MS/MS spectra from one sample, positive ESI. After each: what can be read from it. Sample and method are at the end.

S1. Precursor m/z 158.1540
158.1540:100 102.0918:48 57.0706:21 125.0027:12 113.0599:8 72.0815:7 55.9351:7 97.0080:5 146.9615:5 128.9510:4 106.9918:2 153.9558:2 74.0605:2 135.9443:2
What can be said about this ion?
C9H20NO+; most likely C9H19NO as [M+H]+. No structure assigned. tR 9.6 min.
Chance of each structure for C9H19NO [M+H]+: 3-methyl-N-(2-methylpropyl)butanamide, CC(C)CNC(=O)CC(C)C: 0.06; N-(2-methylpropyl)pentanamide, CCCCC(=O)NCC(C)C: 0.06; N,N-dibutylformamide, CCCCN(C=O)CCCC: 0.05; not listed: 0.83
Fragment ions: 57.0706 C4H9+ loss of C5H11NO; 72.0815 C4H10N+ loss of C5H10O; 74.0605 C3H8NO+ loss of C6H12; 102.0918 C5H12NO+ loss of C4H8; 158.1540 C9H20NO+ precursor

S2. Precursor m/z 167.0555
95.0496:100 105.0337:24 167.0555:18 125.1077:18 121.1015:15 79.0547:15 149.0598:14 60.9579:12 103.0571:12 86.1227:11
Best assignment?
No annotation. tR 9.8 min.

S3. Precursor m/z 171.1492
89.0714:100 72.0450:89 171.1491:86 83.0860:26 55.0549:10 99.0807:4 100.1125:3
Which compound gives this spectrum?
C9H19N2O+; most likely C9H18N2O as [M+H]+. No structure assigned. tR 9.8 min.
Chance of each structure for C9H18N2O [M+H]+: 3-Cyclohexyl-1,1-dimethylurea, CN(C)C(=O)NC1CCCCC1: 0.28; not listed: 0.72
Fragment ions: 55.0549 C4H7+ loss of C5H12N2O; 72.0450 C3H6NO+ loss of C6H13N; 83.0860 C6H11+ loss of C3H8N2O; 89.0714 C3H9N2O+ loss of C6H10; 99.0807 C6H11O+ loss of C3H8N2; 171.1491 C9H19N2O+ precursor

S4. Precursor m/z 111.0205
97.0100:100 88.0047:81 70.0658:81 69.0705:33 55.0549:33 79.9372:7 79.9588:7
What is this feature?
Unknown. tR 9.6 min.

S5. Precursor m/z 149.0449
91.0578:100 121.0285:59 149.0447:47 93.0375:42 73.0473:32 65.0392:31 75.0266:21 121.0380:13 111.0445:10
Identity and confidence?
Small ions: 111.0445 C6H7O2+. tR 9.8 min.

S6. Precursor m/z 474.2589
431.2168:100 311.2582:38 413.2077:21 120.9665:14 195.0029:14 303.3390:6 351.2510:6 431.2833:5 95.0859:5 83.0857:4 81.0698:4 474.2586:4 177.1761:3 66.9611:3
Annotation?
Tentatively the lipid LPE 16:1 (C21H42NO7P, [M+Na]+). tR 9.9 min.
Fragment ions: 83.0857 C6H11+; 95.0859 C7H11+; 195.0029 C3H9NaO6P+; 311.2582 C19H35O3+ loss of C2H7NNaO4P; 351.2510 C19H36NaO4+ loss of C2H6NO3P; 413.2077 C19H35NaO6P+ loss of C2H7NO; 431.2168 C19H37NaO7P+ loss of C2H5N; 474.2586 C21H42NNaO7P+ precursor

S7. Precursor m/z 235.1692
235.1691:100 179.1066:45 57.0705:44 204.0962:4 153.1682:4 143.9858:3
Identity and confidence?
C15H23O2+; most likely C15H22O2 as [M+H]+. No structure assigned. tR 10.0 min.
Chance of each structure for C15H22O2 [M+H]+: 3,5-Ditert-butyl-4-hydroxybenzaldehyde, CC(C)(C)c1cc(C=O)cc(C(C)(C)C)c1O: 0.44; 3,5-Di-tert-butylsalicylaldehyde, CC(C)(C)c1cc(C=O)c(O)c(C(C)(C)C)c1: 0.11; not listed: 0.45
Fragment ions: 57.0705 C4H9+ loss of C11H14O2; 179.1066 C11H15O2+ loss of C4H8; 235.1691 C15H23O2+ precursor

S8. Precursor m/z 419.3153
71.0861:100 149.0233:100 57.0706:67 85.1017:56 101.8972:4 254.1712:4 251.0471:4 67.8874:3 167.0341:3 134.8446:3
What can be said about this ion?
Small ions: 149.0233 C8H5O3+, 85.1017 C6H13+, 71.0861 C5H11+. tR 10.0 min.

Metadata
Species: Escherichia coli
Instrument: Q Exactive HF
Preparation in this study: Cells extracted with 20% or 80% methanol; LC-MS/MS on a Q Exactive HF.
Sample metadata: extract: 80% methanol; genotype: cutA deletion
Study: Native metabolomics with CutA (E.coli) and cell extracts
